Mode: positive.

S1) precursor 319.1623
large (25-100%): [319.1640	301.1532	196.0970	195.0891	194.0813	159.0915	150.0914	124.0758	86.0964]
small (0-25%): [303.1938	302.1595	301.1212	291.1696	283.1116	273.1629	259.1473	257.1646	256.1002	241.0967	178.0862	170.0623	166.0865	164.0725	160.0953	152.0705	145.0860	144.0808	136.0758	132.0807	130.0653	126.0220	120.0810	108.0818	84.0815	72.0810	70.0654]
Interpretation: Ion formula probably C15H24N2NaO4+. This ion alone may not settle the call. Retention time: 160 s.
Annotated peaks: 70.0654 = C4H8N+; 72.0810 = C4H10N+; 84.0815 = C5H10N+; 86.0964 = C5H12N+; 108.0818 = C7H10N+; 120.0810 = C8H10N+; 124.0758 = C7H10NO+; 130.0653 = C9H8N+; 132.0807 = C9H10N+; 136.0758 = C8H10NO+; 144.0808 = C10H10N+; 150.0914 = C9H12NO+; 152.0705 = C8H10NO2+; 159.0915 = C10H11N2+; 166.0865 = C9H12NO2+; 178.0862 = C10H12NO2+; 194.0813 = C10H12NO3+; 195.0891 = C10H13NO3+•; 196.0970 = C10H14NO3+; 291.1696 = C14H24N2NaO3+; 301.1532 = C15H22N2NaO3+; 319.1640 = precursor

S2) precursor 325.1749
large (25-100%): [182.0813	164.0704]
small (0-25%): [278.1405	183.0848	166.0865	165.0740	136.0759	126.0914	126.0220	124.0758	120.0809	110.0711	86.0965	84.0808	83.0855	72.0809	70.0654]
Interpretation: Ion formula probably C16H25N2O5+. This spectrum alone may not be enough to confirm it. Retention time: 161 s.
Annotated peaks: 70.0654 = C4H8N+; 86.0965 = C5H12N+; 120.0809 = C8H10N+; 126.0914 = C7H12NO+; 136.0759 = C8H10NO+; 164.0704 = C9H10NO2+; 182.0813 = C9H12NO3+

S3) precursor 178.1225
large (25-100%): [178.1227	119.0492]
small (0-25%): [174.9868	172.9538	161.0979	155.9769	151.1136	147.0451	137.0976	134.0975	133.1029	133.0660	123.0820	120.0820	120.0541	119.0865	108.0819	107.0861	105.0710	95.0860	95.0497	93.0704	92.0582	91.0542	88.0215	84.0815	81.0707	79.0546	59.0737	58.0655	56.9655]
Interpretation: Ion C11H16NO+, likely [M+H]+ of C11H15NO; structure open. A better scan would help confirm this. Retention time: 161 s.
Annotated peaks: 58.0655 = C3H8N+; 91.0542 = C7H7+; 119.0492 = C8H7O+; 119.0865 = C9H11+; 178.1227 = precursor

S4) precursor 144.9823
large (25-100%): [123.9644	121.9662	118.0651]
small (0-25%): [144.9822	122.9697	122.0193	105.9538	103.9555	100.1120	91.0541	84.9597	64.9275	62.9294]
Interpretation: Likely inorganic or metal-containing ion. A better scan would help confirm this. Retention time: 161 s.

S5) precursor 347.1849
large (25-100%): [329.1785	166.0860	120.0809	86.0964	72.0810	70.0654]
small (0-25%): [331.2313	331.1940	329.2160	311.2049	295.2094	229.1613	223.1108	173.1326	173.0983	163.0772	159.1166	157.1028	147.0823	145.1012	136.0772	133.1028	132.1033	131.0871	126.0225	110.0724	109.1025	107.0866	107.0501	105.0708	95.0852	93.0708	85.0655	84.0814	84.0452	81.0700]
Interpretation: By mass alone: 173.1326 C13H17+, 159.1166 C12H15+, 145.1012 C11H13+, 120.0809 C8H10N+, 107.0866 C8H11+, 107.0501 C7H7O+, 105.0708 C8H9+, 95.0852 C7H11+, 93.0708 C7H9+, 86.0964 C5H12N+, 85.0655 C5H9O+, 84.0814 C5H10N+, 84.0452 C4H6NO+, 81.0700 C6H9+, 72.0810 C4H10N+, 70.0654 C4H8N+. Formula: undetermined. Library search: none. Retention time: 158 s.

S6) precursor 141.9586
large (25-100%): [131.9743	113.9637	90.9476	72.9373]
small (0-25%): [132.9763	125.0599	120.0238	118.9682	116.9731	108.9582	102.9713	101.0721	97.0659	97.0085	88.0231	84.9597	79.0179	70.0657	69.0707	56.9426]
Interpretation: Likely inorganic or metal-containing ion. Retention time: 159 s.

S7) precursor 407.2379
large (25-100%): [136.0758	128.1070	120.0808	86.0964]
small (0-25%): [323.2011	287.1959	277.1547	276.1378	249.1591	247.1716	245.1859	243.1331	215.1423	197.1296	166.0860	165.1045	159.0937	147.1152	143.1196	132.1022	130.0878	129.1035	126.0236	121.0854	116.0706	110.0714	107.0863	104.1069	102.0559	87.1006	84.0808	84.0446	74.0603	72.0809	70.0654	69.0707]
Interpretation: By mass alone: 120.0808 C8H10N+, 116.0706 C5H10NO2+, 104.1069 C5H14NO+, 86.0964 C5H12N+, 84.0808 C5H10N+, 84.0446 C4H6NO+, 72.0809 C4H10N+, 70.0654 C4H8N+. Formula: undetermined. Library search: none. Retention time: 160 s.

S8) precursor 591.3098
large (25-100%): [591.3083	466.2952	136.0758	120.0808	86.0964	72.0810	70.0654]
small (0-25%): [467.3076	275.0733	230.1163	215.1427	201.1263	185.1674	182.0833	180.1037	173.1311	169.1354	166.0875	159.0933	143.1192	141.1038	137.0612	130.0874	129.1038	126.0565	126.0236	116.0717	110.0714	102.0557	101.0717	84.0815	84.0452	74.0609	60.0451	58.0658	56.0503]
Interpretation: By mass alone: 120.0808 C8H10N+, 116.0717 C5H10NO2+, 102.0557 C4H8NO2+, 101.0717 C4H9N2O+, 86.0964 C5H12N+, 84.0815 C5H10N+, 84.0452 C4H6NO+, 74.0609 C3H8NO+, 72.0810 C4H10N+, 70.0654 C4H8N+, 58.0658 C3H8N+. Formula: undetermined. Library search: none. Retention time: 160 s.

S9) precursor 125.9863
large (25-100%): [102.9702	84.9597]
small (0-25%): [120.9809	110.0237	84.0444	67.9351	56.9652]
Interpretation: Probably not a sample metabolite as such: calcium adduct ion, CaC3H4NO2+. Retention time: 164 s.

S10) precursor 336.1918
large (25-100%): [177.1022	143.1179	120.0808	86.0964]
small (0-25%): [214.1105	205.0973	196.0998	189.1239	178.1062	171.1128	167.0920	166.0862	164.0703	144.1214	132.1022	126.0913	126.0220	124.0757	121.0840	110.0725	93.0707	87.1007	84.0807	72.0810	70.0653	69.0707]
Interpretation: Tentatively Gly-Leu-Phe, CC(C)CC(NC(=O)CN)C(=O)NC(Cc1ccccc1)C(=O)O or a related isomer (C17H25N3O4, [M+H]+). Retention time: 159 s.
Annotated peaks: 70.0653 = C4H8N+; 72.0810 = C4H10N+; 84.0807 = C5H10N+; 86.0964 = C5H12N+; 120.0808 = C8H10N+; 124.0757 = C7H10NO+; 132.1022 = C6H14NO2+; 143.1179 = C7H15N2O+; 164.0703 = C9H10NO2+; 166.0862 = C9H12NO2+; 171.1128 = C8H15N2O2+; 177.1022 = C10H13N2O+; 205.0973 = C11H13N2O2+
Chance of each structure for C17H25N3O4 [M+H]+: 29% Gly-Leu-Phe, CC(C)CC(NC(=O)CN)C(=O)NC(Cc1ccccc1)C(=O)O; 5% Gly-Phe-Leu, CC(C)CC(NC(=O)C(Cc1ccccc1)NC(=O)CN)C(=O)O; 5% Gly-Phe-Ile, CCC(C)C(NC(=O)C(Cc1ccccc1)NC(=O)CN)C(=O)O; 5% Gly-Ile-Phe, CCC(C)C(NC(=O)CN)C(=O)NC(Cc1ccccc1)C(=O)O; 56% something else

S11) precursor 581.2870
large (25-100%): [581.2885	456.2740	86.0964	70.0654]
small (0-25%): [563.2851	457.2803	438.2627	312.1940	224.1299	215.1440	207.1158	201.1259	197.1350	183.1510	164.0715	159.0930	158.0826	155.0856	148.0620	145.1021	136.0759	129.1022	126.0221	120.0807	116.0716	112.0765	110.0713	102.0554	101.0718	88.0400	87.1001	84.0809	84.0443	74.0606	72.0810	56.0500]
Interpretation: By mass alone: 120.0807 C8H10N+, 116.0716 C5H10NO2+, 102.0554 C4H8NO2+, 101.0718 C4H9N2O+, 88.0400 C3H6NO2+, 86.0964 C5H12N+, 84.0809 C5H10N+, 84.0443 C4H6NO+, 74.0606 C3H8NO+, 72.0810 C4H10N+, 70.0654 C4H8N+, 56.0500 C3H6N+. Formula: undetermined. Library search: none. Retention time: 163 s.

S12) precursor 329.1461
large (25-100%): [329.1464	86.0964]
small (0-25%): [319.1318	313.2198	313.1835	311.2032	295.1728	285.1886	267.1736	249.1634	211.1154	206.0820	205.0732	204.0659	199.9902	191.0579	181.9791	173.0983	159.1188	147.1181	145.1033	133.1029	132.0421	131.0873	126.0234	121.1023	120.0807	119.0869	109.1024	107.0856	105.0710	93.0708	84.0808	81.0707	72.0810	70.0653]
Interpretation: Ion formula probably C16H22N2NaO4+. This ion alone may not settle the call. Retention time: 163 s.

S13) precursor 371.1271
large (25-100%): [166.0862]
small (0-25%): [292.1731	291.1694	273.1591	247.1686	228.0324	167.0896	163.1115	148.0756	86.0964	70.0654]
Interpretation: Mass differences fit SO3 to 291.1694. Tentative formulas, best first: C16H23N2O6S+, score 0.36. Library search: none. Retention time: 159 s.

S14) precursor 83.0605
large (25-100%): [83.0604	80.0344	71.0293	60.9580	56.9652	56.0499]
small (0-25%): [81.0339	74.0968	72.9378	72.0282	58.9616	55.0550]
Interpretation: Ion formula C4H7N2+; adduct and structure open. A better scan would help confirm this. Much of the strong signal is not assigned to this ion. Retention time: 163 s.

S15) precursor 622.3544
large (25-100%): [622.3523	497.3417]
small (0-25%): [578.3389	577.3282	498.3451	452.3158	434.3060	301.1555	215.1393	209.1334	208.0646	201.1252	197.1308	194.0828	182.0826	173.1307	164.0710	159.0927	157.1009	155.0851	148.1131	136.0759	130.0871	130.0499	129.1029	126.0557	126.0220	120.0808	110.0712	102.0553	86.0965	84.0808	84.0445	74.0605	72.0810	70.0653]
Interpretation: By mass alone: 155.0851 C12H11+, 130.0871 C6H12NO2+, 130.0499 C5H8NO3+, 129.1029 C6H13N2O+, 126.0557 C6H8NO2+, 120.0808 C8H10N+, 102.0553 C4H8NO2+, 86.0965 C5H12N+, 84.0808 C5H10N+, 84.0445 C4H6NO+, 74.0605 C3H8NO+, 72.0810 C4H10N+, 70.0653 C4H8N+. Formula: undetermined. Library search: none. Retention time: 160 s.

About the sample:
Organism: Mus musculus
Mass spectrometer: Q-Exactive
Preparation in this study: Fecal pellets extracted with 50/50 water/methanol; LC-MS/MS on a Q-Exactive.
Material: feces
Medium: high-fat diet
Extract: 50/50 water/methanol
Cage: 10
Treatment: intermittent hypoxia (IHH)
Time: collection 8
Setting: In chamber
Latitude and longitude as deposited: 32.84 N, 117.26 W
Genotype: LDLR knockout
Dose: 4 weeks
Project: Mouse Fecal Metabolites
